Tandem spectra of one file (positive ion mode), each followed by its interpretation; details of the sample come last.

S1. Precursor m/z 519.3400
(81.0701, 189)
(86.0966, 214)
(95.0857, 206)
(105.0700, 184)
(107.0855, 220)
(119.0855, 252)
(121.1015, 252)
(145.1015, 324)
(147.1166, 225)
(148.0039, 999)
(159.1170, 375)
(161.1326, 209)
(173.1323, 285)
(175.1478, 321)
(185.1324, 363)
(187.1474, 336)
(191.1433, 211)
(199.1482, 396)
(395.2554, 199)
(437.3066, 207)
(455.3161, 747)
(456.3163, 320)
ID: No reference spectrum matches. No confident formula. Low-mass fragments fit 173.1323 C13H17+, 161.1326 C12H17+, 159.1170 C12H15+, 147.1166 C11H15+, 145.1015 C11H13+, 119.0855 C9H11+, 107.0855 C8H11+, 105.0700 C8H9+, 95.0857 C7H11+, 86.0966 C5H12N+, 81.0701 C6H9+. Retention time: 3.3 min.

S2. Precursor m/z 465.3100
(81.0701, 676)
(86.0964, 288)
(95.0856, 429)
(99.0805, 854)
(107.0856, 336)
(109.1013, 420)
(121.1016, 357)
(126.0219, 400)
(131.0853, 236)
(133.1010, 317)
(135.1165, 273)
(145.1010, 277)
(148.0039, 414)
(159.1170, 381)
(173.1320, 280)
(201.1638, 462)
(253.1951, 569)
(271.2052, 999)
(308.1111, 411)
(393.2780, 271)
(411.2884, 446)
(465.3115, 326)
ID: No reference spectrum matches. Candidate ion formulas, none certain: C29H41N2O3+, score 0.46. Low-mass fragments fit 173.1320 C13H17+, 159.1170 C12H15+, 145.1010 C11H13+, 135.1165 C10H15+, 133.1010 C10H13+, 131.0853 C10H11+, 109.1013 C8H13+, 107.0856 C8H11+, 95.0856 C7H11+, 86.0964 C5H12N+, 81.0701 C6H9+. Retention time: 3.3 min.

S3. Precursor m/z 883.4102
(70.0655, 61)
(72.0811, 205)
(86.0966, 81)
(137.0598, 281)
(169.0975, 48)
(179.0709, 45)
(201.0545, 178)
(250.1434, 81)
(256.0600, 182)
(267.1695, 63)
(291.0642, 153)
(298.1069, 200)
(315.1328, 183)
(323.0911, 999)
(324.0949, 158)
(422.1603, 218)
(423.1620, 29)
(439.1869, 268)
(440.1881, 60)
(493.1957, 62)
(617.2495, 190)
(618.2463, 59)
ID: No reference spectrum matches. No confident formula. Low-mass fragments fit 86.0966 C5H12N+, 72.0811 C4H10N+, 70.0655 C4H8N+. Retention time: 3.4 min.

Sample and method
Sample origin: Mus musculus
MS platform: Q Exactive
Preparation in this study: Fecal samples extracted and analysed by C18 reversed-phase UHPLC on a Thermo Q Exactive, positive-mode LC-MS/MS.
Study design: Fecal metabolomics of mice subjected to sleep disruption compared with undisturbed controls. Mice on regular chow or high-fat diet were sampled before sleep disruption and 2 and 4 days after it began.
This injection: treatment: control (no sleep disruption); latitude and longitude as deposited: 42.06 N, 87.67 W; strain: C57BL/6N; material: feces; medium: high-fat diet; time: day 4 of sleep disruption; method: C18 RP UHPLC, Q Exactive, positive mode
Data set: ONR MouseStudy
MassIVE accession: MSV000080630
